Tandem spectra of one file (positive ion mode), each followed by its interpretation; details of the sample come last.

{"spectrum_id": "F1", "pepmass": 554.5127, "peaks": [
  {"mz": 85.0998, "height": 12, "annotation": "C6H13+"},
  {"mz": 117.0463, "height": 9},
  {"mz": 117.0915, "height": 13, "annotation": "C6H13O2+"},
  {"mz": 123.1126, "height": 11},
  {"mz": 145.0808, "height": 9},
  {"mz": 175.8847, "height": 9},
  {"mz": 223.0922, "height": 11},
  {"mz": 252.2658, "height": 32, "annotation": "C17H34N+"},
  {"mz": 252.3016, "height": 10},
  {"mz": 256.2609, "height": 11, "annotation": "C16H34NO+"},
  {"mz": 264.2684, "height": 100, "annotation": "C18H34N+"},
  {"mz": 265.0512, "height": 9},
  {"mz": 277.3133, "height": 10},
  {"mz": 282.2795, "height": 24, "annotation": "C18H36NO+"},
  {"mz": 322.3428, "height": 10},
  {"mz": 327.1937, "height": 10},
  {"mz": 388.3947, "height": 9},
  {"mz": 552.5508, "height": 13}
]}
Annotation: Likely the lipid Cer 34:1;O3 (C34H67NO4, [M+H]+). Retention 715 s.

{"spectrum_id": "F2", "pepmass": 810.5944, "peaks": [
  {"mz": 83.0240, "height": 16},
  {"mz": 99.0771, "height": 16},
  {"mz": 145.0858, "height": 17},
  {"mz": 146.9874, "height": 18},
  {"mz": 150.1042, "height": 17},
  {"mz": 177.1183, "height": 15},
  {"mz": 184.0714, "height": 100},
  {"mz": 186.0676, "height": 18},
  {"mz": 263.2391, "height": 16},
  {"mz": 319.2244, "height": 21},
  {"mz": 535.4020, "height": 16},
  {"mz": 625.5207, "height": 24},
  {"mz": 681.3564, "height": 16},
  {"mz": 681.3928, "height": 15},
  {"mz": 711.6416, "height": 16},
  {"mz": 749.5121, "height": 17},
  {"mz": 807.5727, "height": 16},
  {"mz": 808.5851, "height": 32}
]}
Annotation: Tentative composition C46H85NO8P+. This scan alone may not settle the call. Retention 739 s.

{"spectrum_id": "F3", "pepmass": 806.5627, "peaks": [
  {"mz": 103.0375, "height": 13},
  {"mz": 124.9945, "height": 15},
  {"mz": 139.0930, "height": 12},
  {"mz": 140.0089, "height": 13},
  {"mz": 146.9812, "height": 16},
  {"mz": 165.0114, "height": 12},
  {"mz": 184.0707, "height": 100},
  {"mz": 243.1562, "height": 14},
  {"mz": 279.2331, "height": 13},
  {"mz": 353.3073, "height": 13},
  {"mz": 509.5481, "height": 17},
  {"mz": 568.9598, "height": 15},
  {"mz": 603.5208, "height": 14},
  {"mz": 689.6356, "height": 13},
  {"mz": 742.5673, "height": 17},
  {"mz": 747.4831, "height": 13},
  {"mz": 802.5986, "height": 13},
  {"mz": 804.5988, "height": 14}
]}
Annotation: Tentative composition C46H81NO8P+. This scan alone may not settle the call. Retention 743 s.

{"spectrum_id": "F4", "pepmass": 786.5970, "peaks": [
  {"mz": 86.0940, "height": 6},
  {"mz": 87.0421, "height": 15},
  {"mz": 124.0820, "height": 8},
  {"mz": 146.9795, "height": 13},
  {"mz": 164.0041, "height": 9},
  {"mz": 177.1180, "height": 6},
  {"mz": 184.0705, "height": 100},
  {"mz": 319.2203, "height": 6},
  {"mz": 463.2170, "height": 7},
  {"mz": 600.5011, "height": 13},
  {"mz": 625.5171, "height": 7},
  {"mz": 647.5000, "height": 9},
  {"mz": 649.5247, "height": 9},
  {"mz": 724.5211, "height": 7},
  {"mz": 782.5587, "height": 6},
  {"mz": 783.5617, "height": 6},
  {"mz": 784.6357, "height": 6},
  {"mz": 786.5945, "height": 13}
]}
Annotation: Ion formula C44H85NO8P+; adduct and structure open. This scan alone may not settle the call. Retention 748 s.

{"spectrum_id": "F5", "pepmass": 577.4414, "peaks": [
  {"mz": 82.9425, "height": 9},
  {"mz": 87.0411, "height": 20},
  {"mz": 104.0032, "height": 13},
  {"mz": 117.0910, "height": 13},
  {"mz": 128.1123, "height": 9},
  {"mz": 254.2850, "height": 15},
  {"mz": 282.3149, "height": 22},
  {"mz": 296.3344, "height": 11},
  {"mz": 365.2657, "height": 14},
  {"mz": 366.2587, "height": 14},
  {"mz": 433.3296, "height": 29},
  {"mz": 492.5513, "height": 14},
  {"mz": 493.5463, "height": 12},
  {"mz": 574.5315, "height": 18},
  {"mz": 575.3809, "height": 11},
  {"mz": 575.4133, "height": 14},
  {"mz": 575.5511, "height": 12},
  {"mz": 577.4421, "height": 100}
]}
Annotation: Not annotated. Retention 756 s.

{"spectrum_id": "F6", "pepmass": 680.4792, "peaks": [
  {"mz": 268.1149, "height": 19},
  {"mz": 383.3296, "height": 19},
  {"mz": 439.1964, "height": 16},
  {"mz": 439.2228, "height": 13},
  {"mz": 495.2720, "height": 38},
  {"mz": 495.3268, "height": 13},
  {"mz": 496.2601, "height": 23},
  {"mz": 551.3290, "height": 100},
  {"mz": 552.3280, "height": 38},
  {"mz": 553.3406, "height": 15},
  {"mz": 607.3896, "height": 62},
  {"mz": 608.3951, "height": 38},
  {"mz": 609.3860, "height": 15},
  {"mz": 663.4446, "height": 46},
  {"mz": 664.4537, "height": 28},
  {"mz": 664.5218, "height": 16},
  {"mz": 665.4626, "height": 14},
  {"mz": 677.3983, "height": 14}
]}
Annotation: Tentative composition C42H67NO4P+. This scan alone may not settle the call. Retention 772 s.

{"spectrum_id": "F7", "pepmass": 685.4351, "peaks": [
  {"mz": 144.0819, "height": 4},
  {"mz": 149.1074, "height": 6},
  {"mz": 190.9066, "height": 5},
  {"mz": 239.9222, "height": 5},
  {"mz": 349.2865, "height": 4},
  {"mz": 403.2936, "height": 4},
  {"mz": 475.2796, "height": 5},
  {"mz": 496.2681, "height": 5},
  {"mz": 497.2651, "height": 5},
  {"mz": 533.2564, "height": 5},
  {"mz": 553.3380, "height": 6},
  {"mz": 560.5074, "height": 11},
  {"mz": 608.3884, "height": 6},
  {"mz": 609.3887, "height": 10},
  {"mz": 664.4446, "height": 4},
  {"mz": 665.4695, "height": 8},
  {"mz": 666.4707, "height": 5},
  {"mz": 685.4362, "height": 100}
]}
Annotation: Ion formula C42H63NaO4P+; adduct and structure open. This ion alone may not settle the call. Retention 773 s.

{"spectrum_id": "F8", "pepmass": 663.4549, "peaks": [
  {"mz": 117.0884, "height": 22},
  {"mz": 128.0831, "height": 13},
  {"mz": 264.2641, "height": 15},
  {"mz": 413.2915, "height": 13},
  {"mz": 439.2033, "height": 33, "annotation": "C26H32O4P+"},
  {"mz": 440.2035, "height": 24},
  {"mz": 495.2639, "height": 78, "annotation": "C30H40O4P+ (C12H24 lost)"},
  {"mz": 496.2733, "height": 38},
  {"mz": 497.2695, "height": 15},
  {"mz": 551.3290, "height": 100, "annotation": "C34H48O4P+ (C8H16 lost)"},
  {"mz": 551.4393, "height": 21},
  {"mz": 552.3346, "height": 49},
  {"mz": 607.3871, "height": 43, "annotation": "C38H56O4P+ (C4H8 lost)"},
  {"mz": 608.3943, "height": 34},
  {"mz": 660.5244, "height": 38},
  {"mz": 661.5379, "height": 20},
  {"mz": 661.6457, "height": 16},
  {"mz": 663.4459, "height": 19, "annotation": "C42H64O4P+ precursor"}
]}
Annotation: Tentatively Tris(2,4-di-tert-butylphenyl)phosphate, CC(C)(C)c1ccc(OP(=O)(Oc2ccc(C(C)(C)C)cc2C(C)(C)C)Oc2ccc(C(C)(C)C)cc2C(C)(C)C)c(C(C)(C)C)c1 or a related isomer (C42H63O4P, [M+H]+). Class: Organic phosphoric acids and derivatives. Retention 775 s.
Candidates for C42H63O4P [M+H]+, with the chance of each: Tris(2,4-di-tert-butylphenyl)phosphate, CC(C)(C)c1ccc(OP(=O)(Oc2ccc(C(C)(C)C)cc2C(C)(C)C)Oc2ccc(C(C)(C)C)cc2C(C)(C)C)c(C(C)(C)C)c1, p=0.43 | tris(2,6-ditert-butylphenyl) phosphate, CC(C)(C)c1cccc(C(C)(C)C)c1OP(=O)(Oc1c(C(C)(C)C)cccc1C(C)(C)C)Oc1c(C(C)(C)C)cccc1C(C)(C)C, p=0.05 | other, p=0.52

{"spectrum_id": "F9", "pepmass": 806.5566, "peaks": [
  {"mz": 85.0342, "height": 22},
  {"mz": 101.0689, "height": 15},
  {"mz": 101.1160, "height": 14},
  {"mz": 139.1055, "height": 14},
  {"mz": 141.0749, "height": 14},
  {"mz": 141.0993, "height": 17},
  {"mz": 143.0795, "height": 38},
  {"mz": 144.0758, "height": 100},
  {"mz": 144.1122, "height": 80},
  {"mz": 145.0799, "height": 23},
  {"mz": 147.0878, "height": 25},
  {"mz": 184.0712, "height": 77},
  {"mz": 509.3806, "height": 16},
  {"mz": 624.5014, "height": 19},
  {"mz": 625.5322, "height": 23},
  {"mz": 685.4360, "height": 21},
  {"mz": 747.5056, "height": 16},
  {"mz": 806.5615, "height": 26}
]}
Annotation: No confident match or formula. Retention 781 s.

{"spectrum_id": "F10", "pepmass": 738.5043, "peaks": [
  {"mz": 80.0265, "height": 15},
  {"mz": 93.0686, "height": 13, "annotation": "C7H9+"},
  {"mz": 120.9619, "height": 24},
  {"mz": 164.0067, "height": 100, "annotation": "C2H8NNaO4P+"},
  {"mz": 184.0727, "height": 62},
  {"mz": 185.0782, "height": 21},
  {"mz": 575.5068, "height": 22},
  {"mz": 576.4989, "height": 24},
  {"mz": 597.4873, "height": 29},
  {"mz": 598.4886, "height": 17},
  {"mz": 599.5038, "height": 34},
  {"mz": 601.5179, "height": 25},
  {"mz": 603.6382, "height": 14},
  {"mz": 695.4616, "height": 30, "annotation": "C37H69NaO8P+ (C2H5N lost)"},
  {"mz": 696.5016, "height": 14},
  {"mz": 697.4754, "height": 23},
  {"mz": 734.6437, "height": 16},
  {"mz": 738.5012, "height": 34, "annotation": "C39H74NNaO8P+ precursor"}
]}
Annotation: Tentative composition C39H74NNaO8P+. Class: Glycerophospholipids. Retention 790 s.

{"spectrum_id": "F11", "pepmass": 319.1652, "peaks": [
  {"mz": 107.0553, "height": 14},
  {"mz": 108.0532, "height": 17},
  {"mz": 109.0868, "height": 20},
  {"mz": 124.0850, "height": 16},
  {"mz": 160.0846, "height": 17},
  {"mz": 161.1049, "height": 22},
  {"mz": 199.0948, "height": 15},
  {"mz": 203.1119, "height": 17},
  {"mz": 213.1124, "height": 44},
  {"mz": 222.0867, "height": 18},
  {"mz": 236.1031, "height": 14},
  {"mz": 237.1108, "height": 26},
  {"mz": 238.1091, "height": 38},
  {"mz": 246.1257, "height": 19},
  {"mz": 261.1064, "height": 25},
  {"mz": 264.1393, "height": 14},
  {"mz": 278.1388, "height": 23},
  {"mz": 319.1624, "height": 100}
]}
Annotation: Tentative formulas, best first: C17H23N2O4+ (64% of fragment height). Retention 791 s.

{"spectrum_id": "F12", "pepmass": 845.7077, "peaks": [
  {"mz": 101.0896, "height": 5},
  {"mz": 184.0713, "height": 100},
  {"mz": 185.0719, "height": 9},
  {"mz": 186.0756, "height": 8},
  {"mz": 226.9454, "height": 6},
  {"mz": 228.1415, "height": 6},
  {"mz": 274.0031, "height": 6},
  {"mz": 283.0467, "height": 6},
  {"mz": 339.2838, "height": 6},
  {"mz": 644.6288, "height": 6, "annotation": "C43H82NO2+"},
  {"mz": 661.6149, "height": 26, "annotation": "C43H81O4+ (C5H17N2O3P lost)"},
  {"mz": 662.6178, "height": 11},
  {"mz": 663.6212, "height": 7},
  {"mz": 701.6447, "height": 8},
  {"mz": 741.4855, "height": 6},
  {"mz": 780.5511, "height": 9},
  {"mz": 782.5617, "height": 9},
  {"mz": 845.7021, "height": 7, "annotation": "C48H98N2O7P+ precursor"}
]}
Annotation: A weak lead: PC O-40:2, C48H94NO7P, [M+NH4]+. Retention 798 s.

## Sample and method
Source given for the study: Homo sapiens
Instrument: maXis
Preparation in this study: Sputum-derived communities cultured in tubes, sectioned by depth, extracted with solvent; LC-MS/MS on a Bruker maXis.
Treatment: untreated
Material: sputum culture section
Project: 3D WinCF Tubes
Tags: cystic fibrosis
